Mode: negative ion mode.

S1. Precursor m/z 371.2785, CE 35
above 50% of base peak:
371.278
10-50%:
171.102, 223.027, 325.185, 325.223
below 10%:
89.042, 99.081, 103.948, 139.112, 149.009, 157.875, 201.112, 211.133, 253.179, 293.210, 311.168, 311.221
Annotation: Ion formula C21H39O5-; adduct and structure open. A better scan would help confirm this. It comes off at 1.9 min.

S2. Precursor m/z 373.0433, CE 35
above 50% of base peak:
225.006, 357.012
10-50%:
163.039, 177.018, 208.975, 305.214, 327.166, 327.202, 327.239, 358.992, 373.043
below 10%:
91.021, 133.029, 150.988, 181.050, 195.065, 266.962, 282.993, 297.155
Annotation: Candidate ion formulas, none certain: C16H13N4O3S2-, score 0.16. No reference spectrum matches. It comes off at 1.9 min.

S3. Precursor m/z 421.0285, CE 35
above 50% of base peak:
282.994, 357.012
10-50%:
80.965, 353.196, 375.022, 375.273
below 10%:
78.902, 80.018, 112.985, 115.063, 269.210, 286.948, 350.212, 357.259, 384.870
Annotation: Mass differences fit CH2O2 + H2O to 357.012. No formula scored well. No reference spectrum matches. The spectrum may be mixed. It comes off at 1.9 min.

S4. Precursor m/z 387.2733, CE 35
above 50% of base peak:
341.254
10-50%:
71.013 [C3H3O2-], 73.029 [C3H5O2-], 89.024 [C3H5O3-], 101.024 [C4H5O3-], 112.985, 114.989, 143.118, 154.099, 161.045 [C6H9O5-], 171.102 [C9H15O3-], 179.055 [C6H11O6-], 226.120, 242.186, 269.174 [C15H25O4-], 291.194 [C18H27O3- (C3H12O3 lost)], 297.192, 319.227 [C20H31O3- (CH8O3 lost)], 341.182, 341.218
below 10%:
97.029 [C5H5O2-], 309.155
Annotation: Best ion formula, uncertain: C21H39O6-. The spectrum may be mixed. It comes off at 1.8 min.

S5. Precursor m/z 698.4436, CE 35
above 50% of base peak:
608.416
10-50%:
277.184 [C11H25N4O4-], 293.211 [C18H29O3-], 294.216, 295.228 [C18H31O3-], 297.153, 311.170, 312.173, 325.185
below 10%:
92.961, 194.044, 277.217 [C18H29O2-], 291.200 [C12H27N4O4-], 311.151, 326.188, 376.675, 544.979, 581.716
Annotation: C33H60N7O9-; most likely C32H59N7O7 as [M+HCOO]-. No structure assigned. A better scan would help confirm this. It comes off at 1.9 min.

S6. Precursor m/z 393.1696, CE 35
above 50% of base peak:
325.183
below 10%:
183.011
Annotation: Candidate ion formulas, none certain: C21H29O5S-, score 0.33. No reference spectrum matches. It comes off at 1.9 min.

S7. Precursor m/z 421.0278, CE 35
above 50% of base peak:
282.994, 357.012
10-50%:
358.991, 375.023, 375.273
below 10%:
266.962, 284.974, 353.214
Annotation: Mass differences fit CH2O2 to 375.023, CH2O2 + H2O to 357.012. Candidate ion formulas, none certain: C15H9N4O11-, score 0.24. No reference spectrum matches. It comes off at 2.0 min.

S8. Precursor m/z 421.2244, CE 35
above 50% of base peak:
80.965 [HO3S-], 421.225 [precursor]
10-50%:
282.994, 353.197, 357.012, 375.273
below 10%:
112.985, 269.211 [C16H29O3-], 277.182, 284.973, 289.177 [C18H25O3-], 337.197, 345.192 [C17H29O7- (C3H8S lost)], 357.262 [C20H37O5- (O2S lost)], 375.022
Annotation: C20H37O7S-; most likely C20H38O7S as [M-H]-. No structure assigned. It comes off at 1.9 min.
Chance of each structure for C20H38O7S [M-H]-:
Docusate, CCCCC(CC)COC(=O)CC(C(=O)OCC(CC)CCCC)S(=O)(=O)O: 26%
1,4-dioctoxy-1,4-dioxobutane-2-sulfonic acid, CCCCCCCCOC(=O)CC(C(=O)OCCCCCCCC)S(=O)(=O)O: 10%
2,3-bis(2-ethylhexyl)-2-sulfobutanedioic acid, CCCCC(CC)CC(C(=O)O)C(CC(CC)CCCC)(C(=O)O)S(=O)(=O)O: 8%
not listed: 56%

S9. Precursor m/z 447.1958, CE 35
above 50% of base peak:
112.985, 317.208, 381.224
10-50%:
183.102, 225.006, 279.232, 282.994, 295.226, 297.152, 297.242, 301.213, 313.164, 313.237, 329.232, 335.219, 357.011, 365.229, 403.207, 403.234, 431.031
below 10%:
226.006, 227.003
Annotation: No formula scored well. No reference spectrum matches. The spectrum may be mixed. It comes off at 1.8 min.

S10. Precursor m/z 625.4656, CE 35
above 50% of base peak:
295.226 [C18H31O3-]
10-50%:
291.198 [C18H27O3-], 293.177 [C17H25O4-], 293.211 [C18H29O3-], 311.167 [C13H27O8-], 313.237 [C18H33O4-], 315.252 [C18H35O4-]
below 10%:
277.216 [C18H29O2-], 325.183 [C14H29O8-]
Annotation: Best ion formula, uncertain: C36H65O8-. Another ion of the same compound would help confirm this. It comes off at 1.9 min.

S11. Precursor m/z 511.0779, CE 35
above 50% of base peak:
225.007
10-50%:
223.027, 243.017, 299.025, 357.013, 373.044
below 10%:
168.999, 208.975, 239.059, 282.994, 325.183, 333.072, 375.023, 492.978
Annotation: Candidate ion formulas, none certain: C18H25O13P2-, score 0.35. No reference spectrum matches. It comes off at 1.9 min.

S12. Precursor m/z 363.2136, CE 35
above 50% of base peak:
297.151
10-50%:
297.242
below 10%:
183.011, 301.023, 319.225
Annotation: Candidate ion formulas, none certain: C21H31O5-, score 0.14. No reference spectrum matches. It comes off at 1.8 min.

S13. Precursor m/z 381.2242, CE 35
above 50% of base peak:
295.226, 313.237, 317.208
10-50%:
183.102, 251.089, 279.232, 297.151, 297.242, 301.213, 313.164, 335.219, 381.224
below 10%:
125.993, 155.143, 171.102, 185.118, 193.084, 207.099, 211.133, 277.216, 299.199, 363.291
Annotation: Mass differences fit CH2O2 to 335.219, CH2O2 + H2O to 317.208. Candidate ion formulas, none certain: C21H33O6-, score 0.68. If C21H33O6-: main product ions: 335.219 C20H31O4-, 317.208 C20H29O3-, 313.164 C16H25O6-, 301.213 C20H29O2-, 299.199 C20H27O2-, 297.242 C18H33O3-, 297.151 C19H21O3-, 295.226 C18H31O3-, 279.232 C18H31O2-, 277.216 C18H29O2-, 211.133 C12H19O3-, 185.118 C10H17O3-, 183.102 C10H15O3-, 171.102 C9H15O3-, 155.143 C10H19O-. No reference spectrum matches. It comes off at 1.8 min.

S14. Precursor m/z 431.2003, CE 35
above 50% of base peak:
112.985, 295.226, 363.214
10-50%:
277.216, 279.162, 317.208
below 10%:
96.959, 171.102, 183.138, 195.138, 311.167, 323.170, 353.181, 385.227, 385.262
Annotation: Probably not a sample metabolite as such: magnesium adduct ion, MgC15H36N2O8Cl-. It comes off at 1.8 min.

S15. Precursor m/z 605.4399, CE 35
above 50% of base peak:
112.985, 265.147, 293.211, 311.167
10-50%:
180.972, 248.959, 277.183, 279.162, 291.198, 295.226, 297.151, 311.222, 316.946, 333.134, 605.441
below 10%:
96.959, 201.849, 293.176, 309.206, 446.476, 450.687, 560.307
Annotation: Best ion formula, uncertain: C36H61O7-. Another ion of the same compound would help confirm this. The spectrum may be mixed. It comes off at 1.8 min.

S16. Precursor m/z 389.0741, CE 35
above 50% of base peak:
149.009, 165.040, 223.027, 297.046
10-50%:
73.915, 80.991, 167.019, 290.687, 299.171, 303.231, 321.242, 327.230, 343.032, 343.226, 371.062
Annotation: Mass differences fit H2O to 371.062, C2H6O to 343.032. Candidate ion formulas, none certain: C14H18N2O9P-, score 0.61; C16H13N4O8-, score 0.08. Top candidate: [M-H]- of C14H19N2O9P. If C14H18N2O9P-: assigned ions: 371.062 C14H16N2O8P-, 343.032 C12H12N2O8P-, 297.046 C8H14N2O8P-, 223.027 C9H8N2O3P-, 165.040 C5H9O6-, 149.009 C4H5O6-. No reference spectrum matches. The spectrum may be mixed. It comes off at 1.9 min.

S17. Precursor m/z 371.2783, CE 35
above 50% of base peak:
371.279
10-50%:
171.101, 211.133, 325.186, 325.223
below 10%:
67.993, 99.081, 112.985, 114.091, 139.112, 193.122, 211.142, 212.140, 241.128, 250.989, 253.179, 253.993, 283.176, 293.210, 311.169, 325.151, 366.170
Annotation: Ion formula C21H39O5-; adduct and structure open. A better scan would help confirm this. It comes off at 1.8 min.

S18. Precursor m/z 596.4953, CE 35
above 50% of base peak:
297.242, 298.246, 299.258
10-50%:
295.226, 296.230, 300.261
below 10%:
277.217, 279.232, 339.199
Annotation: Best ion formula, uncertain: C36H67O6-. What was isolated is the M+1 isotope of that ion. It comes off at 2.0 min.

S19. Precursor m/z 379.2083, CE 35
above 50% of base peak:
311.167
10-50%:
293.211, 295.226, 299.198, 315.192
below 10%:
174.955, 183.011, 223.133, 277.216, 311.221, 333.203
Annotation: Mass differences fit CH2O2 + H2O to 315.192. Candidate ion formulas, none certain: C21H31O6-, score 0.28. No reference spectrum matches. It comes off at 1.9 min.

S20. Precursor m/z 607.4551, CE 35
above 50% of base peak:
293.211 [C18H29O3-], 295.226 [C18H31O3-], 311.167
10-50%:
265.147, 277.183, 277.216 [C18H29O2-], 279.162, 291.198, 293.178, 311.221 [C18H31O4-], 313.237 [C18H33O4-], 607.456 [precursor]
below 10%:
96.960, 112.985, 171.102 [C9H15O3-], 183.011, 195.138 [C12H19O2-], 266.149, 280.166, 297.151, 312.170, 325.184
Annotation: Ion formula C36H63O7-; adduct and structure open. A better scan would help confirm this. It comes off at 1.8 min.

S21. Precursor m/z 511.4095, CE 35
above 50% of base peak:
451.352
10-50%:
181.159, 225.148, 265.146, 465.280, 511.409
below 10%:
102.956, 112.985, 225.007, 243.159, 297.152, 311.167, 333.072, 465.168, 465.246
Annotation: Candidate ion formulas, none certain: C29H55N2O5-, score 0.34. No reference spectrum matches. It comes off at 1.8 min.

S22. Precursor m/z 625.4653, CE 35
above 50% of base peak:
295.226 [C18H31O3-]
10-50%:
291.198, 293.211 [C18H29O3-], 311.167 [C13H27O8-], 313.237 [C18H33O4-], 315.252 [C18H35O4-], 325.183
below 10%:
171.102 [C9H15O3-], 265.146, 277.216 [C18H29O2-], 279.162, 293.178, 312.171
Annotation: Best ion formula, uncertain: C36H65O8-. Another ion of the same compound would help confirm this. It comes off at 1.9 min.

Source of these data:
Acquired on: Obitrap ID-X Tribrid
This injection: method: HILIC, negative ESI, metabolomics; run type: pooled QC; material: Bone
Project: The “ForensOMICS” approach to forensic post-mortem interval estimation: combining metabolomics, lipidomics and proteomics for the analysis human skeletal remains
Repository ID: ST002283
